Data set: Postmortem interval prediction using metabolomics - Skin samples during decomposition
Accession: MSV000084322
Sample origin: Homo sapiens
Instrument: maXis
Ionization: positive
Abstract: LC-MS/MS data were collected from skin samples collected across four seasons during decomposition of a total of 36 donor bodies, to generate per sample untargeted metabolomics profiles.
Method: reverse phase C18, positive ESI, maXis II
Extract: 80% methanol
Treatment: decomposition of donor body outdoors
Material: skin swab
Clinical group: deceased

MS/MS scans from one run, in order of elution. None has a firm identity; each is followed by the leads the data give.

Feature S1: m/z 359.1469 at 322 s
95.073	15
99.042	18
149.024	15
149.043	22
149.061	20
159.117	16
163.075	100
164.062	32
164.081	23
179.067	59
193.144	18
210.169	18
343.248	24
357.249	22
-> Ion formula probably C20H23O6+.

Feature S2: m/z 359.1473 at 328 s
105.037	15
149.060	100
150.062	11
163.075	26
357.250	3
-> Likely Triethylene glycol dibenzoate, O=C(OCCOCCOCCOC(=O)c1ccccc1)c1ccccc1 (C20H22O6, [M+H]+). A better scan would help confirm this.
Peaks:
- 149.060 C9H9O2+ (*CCOC(=O)c1ccccc1)
- 163.075 C10H11O2+
Possible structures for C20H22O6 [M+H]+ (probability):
- Triethylene glycol dibenzoate, O=C(OCCOCCOCCOC(=O)c1ccccc1)c1ccccc1: 0.77
- none of these: 0.23

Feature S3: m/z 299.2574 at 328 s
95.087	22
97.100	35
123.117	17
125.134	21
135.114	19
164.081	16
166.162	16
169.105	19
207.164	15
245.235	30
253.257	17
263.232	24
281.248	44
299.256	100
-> The ion is C18H35O3+. Much of the strong signal is not assigned to this ion.

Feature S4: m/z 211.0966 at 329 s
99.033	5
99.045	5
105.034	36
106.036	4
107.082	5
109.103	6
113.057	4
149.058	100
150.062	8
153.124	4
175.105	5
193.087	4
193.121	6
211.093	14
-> Likely 2-(2-Hydroxyethoxy)ethyl benzoate, O=C(OCCOCCO)c1ccccc1 (C11H14O4, [M+H]+). Likely class: Benzene and substituted derivatives. A better scan would help confirm this.
Peaks:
- 99.045 C5H7O2+
- 105.034 C7H5O+ benzoyl
- 149.058 C9H9O2+ (*CCOC(=O)c1ccccc1)
- 193.087 C11H13O3+ (H2O lost)
Possible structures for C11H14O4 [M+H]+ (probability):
- 2-(2-Hydroxyethoxy)ethyl benzoate, O=C(OCCOCCO)c1ccccc1: 0.77
- none of these: 0.23

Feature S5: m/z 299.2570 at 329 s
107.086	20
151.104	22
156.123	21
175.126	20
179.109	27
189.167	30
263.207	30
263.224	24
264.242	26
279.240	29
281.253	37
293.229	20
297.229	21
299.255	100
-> The ion is C18H35O3+. A better scan would help confirm this. Much of the strong signal is not assigned to this ion.

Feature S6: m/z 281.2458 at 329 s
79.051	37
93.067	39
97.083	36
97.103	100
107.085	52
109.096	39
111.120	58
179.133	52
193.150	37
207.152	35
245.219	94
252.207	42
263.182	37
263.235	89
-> Precursor loses H2O to 263.235.

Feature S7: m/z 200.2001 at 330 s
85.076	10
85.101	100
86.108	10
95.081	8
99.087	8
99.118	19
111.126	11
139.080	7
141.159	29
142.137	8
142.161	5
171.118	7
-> The ion is C12H26NO+. A better scan would help confirm this.
Peaks:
- 85.101 C6H13+
- 99.118 C7H15+

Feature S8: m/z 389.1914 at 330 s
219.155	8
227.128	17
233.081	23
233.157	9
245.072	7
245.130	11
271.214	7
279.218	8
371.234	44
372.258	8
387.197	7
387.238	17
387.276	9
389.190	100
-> Ion formula probably C20H30NaO6+. A better scan would help confirm this.

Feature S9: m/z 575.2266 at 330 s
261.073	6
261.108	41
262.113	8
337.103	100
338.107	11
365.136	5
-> Ion formula probably C31H36NaO9+.
Peaks:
- 261.108 C13H18NaO4+
- 337.103 C18H18NaO5+

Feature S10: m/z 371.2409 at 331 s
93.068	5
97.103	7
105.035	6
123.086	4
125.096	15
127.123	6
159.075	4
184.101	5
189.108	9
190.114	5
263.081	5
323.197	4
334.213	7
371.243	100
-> By mass alone: 127.123 C7H15N2+, 97.103 C7H13+.

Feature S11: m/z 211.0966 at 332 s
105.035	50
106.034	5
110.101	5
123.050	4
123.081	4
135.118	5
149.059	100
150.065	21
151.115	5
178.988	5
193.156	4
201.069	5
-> Likely 2-(2-Hydroxyethoxy)ethyl benzoate, O=C(OCCOCCO)c1ccccc1 (C11H14O4, [M+H]+).
Peaks:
- 105.035 C7H5O+ benzoyl
- 149.059 C9H9O2+ (*CCOC(=O)c1ccccc1)
Possible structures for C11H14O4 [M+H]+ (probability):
- 2-(2-Hydroxyethoxy)ethyl benzoate, O=C(OCCOCCO)c1ccccc1: 0.75
- none of these: 0.25

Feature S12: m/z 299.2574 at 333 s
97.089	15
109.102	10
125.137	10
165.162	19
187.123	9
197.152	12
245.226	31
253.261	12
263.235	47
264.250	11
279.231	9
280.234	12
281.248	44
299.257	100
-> Ion formula probably C18H35O3+.

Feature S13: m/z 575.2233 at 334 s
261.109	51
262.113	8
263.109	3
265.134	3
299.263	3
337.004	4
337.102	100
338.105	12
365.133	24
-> Ion formula probably C31H36NaO9+.
Peaks:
- 261.109 C13H18NaO4+
- 337.102 C18H18NaO5+
- 365.133 C20H22NaO5+

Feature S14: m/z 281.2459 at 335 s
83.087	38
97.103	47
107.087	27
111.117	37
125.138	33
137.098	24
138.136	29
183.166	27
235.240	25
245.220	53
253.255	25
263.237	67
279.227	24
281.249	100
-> Ion formula probably C18H33O2+. Much of the strong signal is not assigned to this ion.

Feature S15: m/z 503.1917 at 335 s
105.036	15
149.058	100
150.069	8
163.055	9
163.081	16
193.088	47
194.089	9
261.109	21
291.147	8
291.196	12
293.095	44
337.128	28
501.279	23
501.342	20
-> Likely formula C26H30O10 ([M+H]+, ion C26H31O10+). A better scan would help confirm this.
Peaks:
- 149.058 C9H9O2+
- 163.055 C13H7+
- 193.088 C11H13O3+
- 291.196 C18H27O3+
- 337.128 C17H21O7+
Possible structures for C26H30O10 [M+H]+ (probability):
- O=C(CCC(=O)OCCOCCOC(=O)c1ccccc1)OCCOCCOC(=O)c1ccccc1 (in silico): 0.18
- none of these: 0.82
